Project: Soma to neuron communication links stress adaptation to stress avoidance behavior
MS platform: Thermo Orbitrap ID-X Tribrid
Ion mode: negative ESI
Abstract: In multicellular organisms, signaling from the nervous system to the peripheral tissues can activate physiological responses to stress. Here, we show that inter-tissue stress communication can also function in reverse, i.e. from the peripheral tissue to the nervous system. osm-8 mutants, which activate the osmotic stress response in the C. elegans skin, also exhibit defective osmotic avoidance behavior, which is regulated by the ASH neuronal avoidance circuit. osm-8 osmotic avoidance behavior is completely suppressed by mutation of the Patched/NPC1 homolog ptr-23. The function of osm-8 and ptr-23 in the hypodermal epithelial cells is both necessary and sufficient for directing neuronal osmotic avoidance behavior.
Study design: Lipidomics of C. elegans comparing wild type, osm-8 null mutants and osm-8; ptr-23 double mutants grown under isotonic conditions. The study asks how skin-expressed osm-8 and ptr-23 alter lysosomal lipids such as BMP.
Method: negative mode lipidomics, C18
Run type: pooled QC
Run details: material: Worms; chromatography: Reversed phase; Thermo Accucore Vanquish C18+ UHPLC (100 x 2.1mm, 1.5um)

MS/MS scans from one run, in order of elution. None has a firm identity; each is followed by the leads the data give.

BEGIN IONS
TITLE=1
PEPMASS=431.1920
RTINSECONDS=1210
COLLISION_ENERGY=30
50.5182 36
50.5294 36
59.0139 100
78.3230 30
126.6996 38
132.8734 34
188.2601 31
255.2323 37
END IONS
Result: Best ion formula, uncertain: C20H31O10-. This scan alone may not settle the call. Much of the strong signal is not assigned to this ion. The spectrum may be mixed.

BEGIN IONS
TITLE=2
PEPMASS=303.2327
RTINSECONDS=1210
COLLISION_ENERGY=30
56.5787 20
59.0139 100 C2H3O2-
87.0087 40
183.4757 19
303.2336 42 C20H31O2- (precursor)
END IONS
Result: C20H31O2-; most likely C20H32O2 as [M-H]-. No structure assigned. This scan alone may not settle the call. The spectrum may be mixed.

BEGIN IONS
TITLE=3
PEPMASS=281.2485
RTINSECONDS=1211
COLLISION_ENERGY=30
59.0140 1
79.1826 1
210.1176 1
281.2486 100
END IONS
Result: Composition C18H33O2-; not identified further. This ion alone may not settle the call.

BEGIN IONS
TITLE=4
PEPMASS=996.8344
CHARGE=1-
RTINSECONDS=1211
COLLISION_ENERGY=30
267.2328 29 C17H31O2-
281.2088 4
281.2485 100 C18H33O2-
282.2520 11
283.2647 8 C18H35O2-
295.2638 4 C19H35O2-
405.2790 6 C28H37O2-
732.5867 5
996.8303 56 C59H115NO8P- (precursor)
END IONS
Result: C59H115NO8P-; most likely C59H116NO8P as [M-H]-. No structure assigned.
Possible structures for C59H116NO8P [M-H]- (probability): CCCCCCCCC=CCCCCCCCC(=O)OC(COCCCCCCCCCCCCCCCCCC)COP(=O)(O)OCCNC(=O)CCCCCCCCCCCCCCCCC 0.24; CCCCCCCCC=CCCCCCCCC(=O)OC(COCCCCCCCCCCCCCCCCCCCC)COP(=O)(O)OCCNC(=O)CCCCCCCCCCCCCCC 0.13; none of these 0.63

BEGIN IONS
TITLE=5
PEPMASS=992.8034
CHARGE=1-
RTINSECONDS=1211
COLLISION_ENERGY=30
279.2329 100 C18H31O2-
280.2371 5
281.2477 4
712.5664 4 C41H79NO6P-
730.5740 8 C41H81NO7P-
992.8049 25 C59H111NO8P- (precursor)
END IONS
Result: C59H111NO8P-; most likely C59H112NO8P as [M-H]-. No structure assigned. Likely class: Glycerophospholipids.
Possible structures for C59H112NO8P [M-H]- (probability): CCCCCC=CCC=CCCCCCCCC(=O)OC(COC=CCCCCCCCCCCCCCCCC)COP(=O)(O)OCCNC(=O)CCCCCCCCCCCCCCCCC 0.30; CCCCCC=CCC=CCCCCCCCC(=O)OC(COC=CCCCCCCCCCCCCCCCCCC)COP(=O)(O)OCCNC(=O)CCCCCCCCCCCCCCC 0.04; none of these 0.66

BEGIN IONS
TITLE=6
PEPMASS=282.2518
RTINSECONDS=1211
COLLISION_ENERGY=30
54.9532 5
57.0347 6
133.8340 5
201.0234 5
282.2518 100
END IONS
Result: Best ion formula, uncertain: C18H33O2-. What was isolated is the M+1 isotope of that ion.

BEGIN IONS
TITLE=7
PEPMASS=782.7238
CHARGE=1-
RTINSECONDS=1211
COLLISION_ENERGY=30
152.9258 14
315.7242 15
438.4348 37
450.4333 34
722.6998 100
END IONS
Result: Composition C48H96NO6-; not identified further. This scan alone may not settle the call.

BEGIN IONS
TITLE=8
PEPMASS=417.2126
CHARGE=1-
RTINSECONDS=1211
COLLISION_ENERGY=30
55.9802 7
59.0138 100 C2H3O2-
130.0842 7
138.9436 7
END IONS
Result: Composition C20H33O9-; not identified further. This scan alone may not settle the call. The spectrum may be mixed.
